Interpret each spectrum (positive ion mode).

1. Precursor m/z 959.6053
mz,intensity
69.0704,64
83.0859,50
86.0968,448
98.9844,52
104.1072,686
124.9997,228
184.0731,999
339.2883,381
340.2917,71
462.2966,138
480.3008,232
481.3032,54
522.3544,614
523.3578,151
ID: The ion is C46H93N2O14P2+. This scan alone may not settle the call. Confidence 0.95. Eluted at 3.0 min.

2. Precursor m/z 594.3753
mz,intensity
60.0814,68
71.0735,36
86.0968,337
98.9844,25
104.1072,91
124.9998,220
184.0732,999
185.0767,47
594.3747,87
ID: Fragments: 184.0732 C5H15NO4P+, 124.9998 C2H6O4P+, 86.0968 C5H12N+. Probably PC 21:1;O, C29H57NO9P, as [M]+. Confidence 0.85. Eluted at 3.0 min.

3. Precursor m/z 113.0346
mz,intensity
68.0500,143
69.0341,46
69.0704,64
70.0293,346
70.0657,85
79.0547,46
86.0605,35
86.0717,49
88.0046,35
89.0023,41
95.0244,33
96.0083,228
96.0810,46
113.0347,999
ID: Neutral losses: NH3 to 96.0083, HNCO to 70.0293. Fragments: 96.0083 C4H2NO2+, 70.0293 C3H4NO+. C4H5N2O2+; most likely C4H4N2O2 as [M+H]+. No structure assigned. Confidence 0.89. Eluted at 3.0 min.
Chance of each structure for C4H4N2O2 [M+H]+: Uracil, O=c1cc[nH]c(=O)[nH]1, p=0.23 | other, p=0.77

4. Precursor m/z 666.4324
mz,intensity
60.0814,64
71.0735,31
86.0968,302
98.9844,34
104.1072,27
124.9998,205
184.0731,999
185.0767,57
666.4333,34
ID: Fragment formulas: 184.0731 C5H15NO4P+, 124.9998 C2H6O4P+, 86.0968 C5H12N+. Tentatively the lipid PC 25:1;O2 (C33H64NO10P, [M+H]+). Confidence 0.70. Eluted at 3.1 min.

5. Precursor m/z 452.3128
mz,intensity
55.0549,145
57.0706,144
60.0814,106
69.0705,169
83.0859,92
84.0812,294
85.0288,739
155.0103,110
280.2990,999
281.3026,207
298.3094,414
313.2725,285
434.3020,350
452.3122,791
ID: Neutral losses: H2O to 434.3020. Probably CAR 17:0, C24H47NO4, as [M+K]+. This ion alone may not settle the call. Confidence 0.84. Eluted at 3.0 min.

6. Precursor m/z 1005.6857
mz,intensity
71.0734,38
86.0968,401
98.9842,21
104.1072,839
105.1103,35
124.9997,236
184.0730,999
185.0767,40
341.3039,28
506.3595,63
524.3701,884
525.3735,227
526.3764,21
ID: Fragments with one fitting formula: 104.1072 C5H14NO+, 86.0968 C5H12N+. Eluted at 3.0 min.

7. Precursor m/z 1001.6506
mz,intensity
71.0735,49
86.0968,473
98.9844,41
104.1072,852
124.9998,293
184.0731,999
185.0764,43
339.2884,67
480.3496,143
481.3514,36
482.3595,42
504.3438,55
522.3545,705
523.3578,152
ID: Fragments with one fitting formula: 104.1072 C5H14NO+, 86.0968 C5H12N+. Eluted at 3.0 min.

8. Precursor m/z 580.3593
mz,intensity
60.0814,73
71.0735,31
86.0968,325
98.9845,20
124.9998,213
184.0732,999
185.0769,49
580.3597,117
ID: Fragment formulas: 184.0732 C5H15NO4P+, 86.0968 C5H12N+. C28H55NO9P+; most likely C28H54NO9P as [M+H]+. No structure assigned. Class: Glycerophospholipids. Confidence 0.79. Eluted at 3.0 min.

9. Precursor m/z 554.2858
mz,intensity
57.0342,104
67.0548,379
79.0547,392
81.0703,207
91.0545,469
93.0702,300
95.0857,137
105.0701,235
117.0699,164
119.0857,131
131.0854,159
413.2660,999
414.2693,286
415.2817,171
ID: Fragments with one fitting formula: 105.0701 C8H9+, 93.0702 C7H9+, 91.0545 C7H7+, 79.0547 C6H7+, 67.0548 C5H7+. Eluted at 2.9 min.

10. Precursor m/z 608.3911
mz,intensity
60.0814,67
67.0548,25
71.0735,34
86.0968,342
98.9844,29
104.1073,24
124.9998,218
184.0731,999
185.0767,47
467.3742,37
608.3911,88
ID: Main product ions: 184.0731 C5H15NO4P+, 124.9998 C2H6O4P+, 86.0968 C5H12N+. Tentatively the lipid PC 22:1;O (C30H58NO9P, [M+H]+). Confidence 0.80. Eluted at 3.1 min.

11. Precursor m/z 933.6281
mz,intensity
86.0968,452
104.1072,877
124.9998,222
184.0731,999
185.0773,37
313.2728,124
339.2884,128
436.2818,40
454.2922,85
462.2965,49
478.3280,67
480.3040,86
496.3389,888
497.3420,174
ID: Fragments with one fitting formula: 104.1072 C5H14NO+, 86.0968 C5H12N+. Eluted at 3.0 min.

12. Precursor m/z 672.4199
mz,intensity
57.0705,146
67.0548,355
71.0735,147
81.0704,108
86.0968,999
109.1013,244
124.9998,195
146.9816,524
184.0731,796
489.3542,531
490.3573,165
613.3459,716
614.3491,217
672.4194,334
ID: Peaks explained: 613.3459 C30H55NaO9P+, 489.3542 C28H50NaO5+, 146.9816 C2H5NaO4P+, 86.0968 C5H12N+. Tentatively the lipid PC 25:1;O (C33H64NO9P, [M+Na]+). Confidence 0.50. Eluted at 3.1 min.

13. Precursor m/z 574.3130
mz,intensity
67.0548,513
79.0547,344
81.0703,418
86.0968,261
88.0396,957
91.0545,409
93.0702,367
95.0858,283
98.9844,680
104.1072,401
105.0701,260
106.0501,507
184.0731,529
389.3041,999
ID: Fragments: 389.3041 C25H41O3+, 88.0396 C3H6NO2+. Tentatively the lipid LPS 22:4 (C28H48NO9P, [M+H]+). Confidence 0.68. Eluted at 3.1 min.

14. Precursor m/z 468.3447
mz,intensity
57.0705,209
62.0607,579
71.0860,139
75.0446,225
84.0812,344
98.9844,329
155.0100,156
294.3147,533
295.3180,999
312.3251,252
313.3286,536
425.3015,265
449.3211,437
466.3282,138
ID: Main product ions: 294.3147 C20H40N+, 84.0812 C5H10N+, 62.0607 C2H8NO+. The ion is C23H51NO6P+. Class: Glycerophospholipids. Confidence 0.93. Eluted at 3.1 min.

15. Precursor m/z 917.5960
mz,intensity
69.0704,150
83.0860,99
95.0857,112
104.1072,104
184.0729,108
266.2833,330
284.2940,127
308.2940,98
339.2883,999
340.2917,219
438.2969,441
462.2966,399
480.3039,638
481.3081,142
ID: Fragments with one fitting formula: 104.1072 C5H14NO+, 95.0857 C7H11+, 83.0860 C6H11+, 69.0704 C5H9+. Eluted at 3.0 min.

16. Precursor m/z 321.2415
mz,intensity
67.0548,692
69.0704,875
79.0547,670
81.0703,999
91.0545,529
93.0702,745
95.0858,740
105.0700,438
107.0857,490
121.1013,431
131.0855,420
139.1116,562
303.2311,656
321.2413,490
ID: Neutral losses: H2O to 303.2311. C20H33O3+; most likely C20H34O4 as [M+H-H2O]+. No structure assigned. This scan alone may not settle the call. Confidence 0.72. Eluted at 3.1 min.
Chance of each structure for C20H32O3 [M+H]+: CC1=CC(=O)CC2C1(C)CCC(C)C2(C)CCC(C)CC(=O)O, p=0.05 | acetyl (9Z,12Z,15Z)-octadeca-9,12,15-trienoate, CCC=CCC=CCC=CCCCCCCCC(=O)OC(C)=O, p=0.05 | other, p=0.90

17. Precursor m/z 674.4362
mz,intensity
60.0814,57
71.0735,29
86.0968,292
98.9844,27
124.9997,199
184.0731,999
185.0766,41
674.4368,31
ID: Fragments: 184.0731 C5H15NO4P+, 124.9997 C2H6O4P+, 86.0968 C5H12N+, 60.0814 C3H10N+. Ion formula probably C35H65NO9P+. Class: Glycerophospholipids. Confidence 0.90. Eluted at 3.1 min.

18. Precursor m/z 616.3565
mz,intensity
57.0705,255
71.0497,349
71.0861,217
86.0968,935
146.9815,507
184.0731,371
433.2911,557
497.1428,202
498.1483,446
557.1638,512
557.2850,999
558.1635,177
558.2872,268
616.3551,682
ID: Neutral losses: C3H9N to 557.2850. Fragments with one fitting formula: 86.0968 C5H12N+, 71.0861 C5H11+, 71.0497 C4H7O+, 57.0705 C4H9+. Ranked ion formulas (unconfirmed): C29H56NNaO9P+, score 0.28. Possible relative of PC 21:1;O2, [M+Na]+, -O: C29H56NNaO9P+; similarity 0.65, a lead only. Eluted at 3.0 min.

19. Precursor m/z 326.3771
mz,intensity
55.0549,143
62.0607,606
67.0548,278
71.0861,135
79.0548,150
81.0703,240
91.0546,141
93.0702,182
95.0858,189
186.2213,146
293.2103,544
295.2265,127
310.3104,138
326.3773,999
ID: The ion is C22H48N+. This scan alone may not settle the call. Eluted at 3.1 min.

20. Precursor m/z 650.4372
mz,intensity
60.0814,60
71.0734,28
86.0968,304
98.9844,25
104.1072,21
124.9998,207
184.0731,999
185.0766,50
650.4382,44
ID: Fragment formulas: 184.0731 C5H15NO4P+, 86.0968 C5H12N+. Probably PC 25:1;O, C33H65NO9P, as [M]+. Confidence 0.70. Eluted at 3.1 min.

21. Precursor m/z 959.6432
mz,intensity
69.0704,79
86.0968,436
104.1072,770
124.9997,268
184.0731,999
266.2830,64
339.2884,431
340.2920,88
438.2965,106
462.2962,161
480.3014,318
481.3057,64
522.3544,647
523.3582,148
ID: Fragments with one fitting formula: 104.1072 C5H14NO+, 86.0968 C5H12N+, 69.0704 C5H9+. Eluted at 3.0 min.

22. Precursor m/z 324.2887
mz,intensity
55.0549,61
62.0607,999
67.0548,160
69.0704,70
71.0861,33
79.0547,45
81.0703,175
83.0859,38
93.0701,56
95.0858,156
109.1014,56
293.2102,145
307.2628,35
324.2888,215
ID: Fragments: 95.0858 C7H11+, 81.0703 C6H9+, 69.0704 C5H9+, 67.0548 C5H7+, 62.0607 C2H8NO+, 55.0549 C4H7+. Tentatively the lipid NAE 18:2 (C20H37NO2, [M+H]+). Confidence 0.54. Eluted at 3.1 min.

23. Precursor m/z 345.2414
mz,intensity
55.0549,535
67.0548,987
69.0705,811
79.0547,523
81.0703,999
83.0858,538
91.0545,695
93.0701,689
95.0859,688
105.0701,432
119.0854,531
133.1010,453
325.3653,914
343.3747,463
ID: Fragments with one fitting formula: 93.0701 C7H9+, 91.0545 C7H7+, 81.0703 C6H9+, 69.0705 C5H9+, 67.0548 C5H7+. Eluted at 3.1 min.

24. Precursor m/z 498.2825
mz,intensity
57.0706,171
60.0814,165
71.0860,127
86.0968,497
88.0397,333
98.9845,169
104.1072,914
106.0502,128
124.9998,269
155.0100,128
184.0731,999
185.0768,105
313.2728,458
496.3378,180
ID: Tentatively the lipid LPS 16:0 (C22H44NO9P, [M+H]+). This scan alone may not settle the call. Confidence 0.52. Eluted at 3.1 min.

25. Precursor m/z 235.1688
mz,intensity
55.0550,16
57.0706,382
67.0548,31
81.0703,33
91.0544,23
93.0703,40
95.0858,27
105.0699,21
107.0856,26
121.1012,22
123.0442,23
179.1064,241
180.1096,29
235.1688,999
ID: Neutral losses: C4H8 to 179.1064. Main product ions: 179.1064 C11H15O2+, 95.0858 C7H11+, 93.0703 C7H9+, 81.0703 C6H9+, 67.0548 C5H7+, 57.0706 C4H9+. [M+H]+ of C15H22O2; best candidate, uncertain: 3,5-Ditert-butyl-4-hydroxybenzaldehyde, CC(C)(C)c1cc(C=O)cc(C(C)(C)C)c1O. Confidence 0.52. Eluted at 3.0 min.
Chance of each structure for C15H22O2 [M+H]+: 3,5-Ditert-butyl-4-hydroxybenzaldehyde, CC(C)(C)c1cc(C=O)cc(C(C)(C)C)c1O, p=0.52 | 3,5-Di-tert-butylsalicylaldehyde, CC(C)(C)c1cc(C=O)c(O)c(C(C)(C)C)c1, p=0.12 | other, p=0.36

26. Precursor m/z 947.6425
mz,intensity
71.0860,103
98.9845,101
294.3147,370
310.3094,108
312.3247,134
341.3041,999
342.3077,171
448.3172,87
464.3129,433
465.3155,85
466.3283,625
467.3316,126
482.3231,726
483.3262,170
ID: Fragments with one fitting formula: 71.0860 C5H11+. Eluted at 3.1 min.

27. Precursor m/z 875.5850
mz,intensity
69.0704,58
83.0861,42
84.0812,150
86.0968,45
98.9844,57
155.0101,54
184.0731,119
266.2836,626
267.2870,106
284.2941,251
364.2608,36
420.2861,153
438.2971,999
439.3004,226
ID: Peaks explained: 438.2971 C21H45NO6P+, 284.2941 C18H38NO+, 266.2836 C18H36N+. Ion formula probably C42H89N2O12P2+. Confidence 0.58. Eluted at 3.0 min.

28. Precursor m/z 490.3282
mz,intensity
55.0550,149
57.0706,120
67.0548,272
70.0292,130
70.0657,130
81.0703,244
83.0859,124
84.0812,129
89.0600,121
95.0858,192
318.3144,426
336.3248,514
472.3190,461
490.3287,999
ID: Neutral losses: H2O to 472.3190. Fragment formulas: 472.3190 C25H47NO5P+, 336.3248 C22H42NO+, 318.3144 C22H40N+. C25H49NO6P+; most likely C25H48NO6P as [M+H]+. No structure assigned. Class: Glycerophospholipids. Confidence 0.90. Eluted at 3.0 min.
Chance of each structure for C25H48NO6P [M+H]+: CCCCCC=CCC=CCC=CCCCCCCCNCCOP(=O)(O)OCC(O)CO (in silico), p=0.06 | other, p=0.94

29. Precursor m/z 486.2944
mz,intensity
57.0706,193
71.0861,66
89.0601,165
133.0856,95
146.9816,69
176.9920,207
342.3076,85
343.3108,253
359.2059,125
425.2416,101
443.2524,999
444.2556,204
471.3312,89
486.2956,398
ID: Assigned ions: 443.2524 C21H41NaO6P+, 425.2416 C21H39NaO5P+, 176.9920 C3H7NaO5P+, 57.0706 C4H9+. Probably LPE O-18:2, C23H46NO6P, as [M+Na]+. Confidence 0.74. Eluted at 3.0 min.

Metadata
Organism or sample type: Mus musculus
MS platform: Q Exactive Plus
Preparation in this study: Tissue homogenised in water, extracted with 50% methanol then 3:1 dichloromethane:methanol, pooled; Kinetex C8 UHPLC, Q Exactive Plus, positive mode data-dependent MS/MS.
Sample metadata: time: 17 days after infection; strain: C3H/HeJ; material: oesophagus; method: C8 column, positive mode, Q Exactive Plus; treatment: infected, carnitine; health: acute Chagas disease
Data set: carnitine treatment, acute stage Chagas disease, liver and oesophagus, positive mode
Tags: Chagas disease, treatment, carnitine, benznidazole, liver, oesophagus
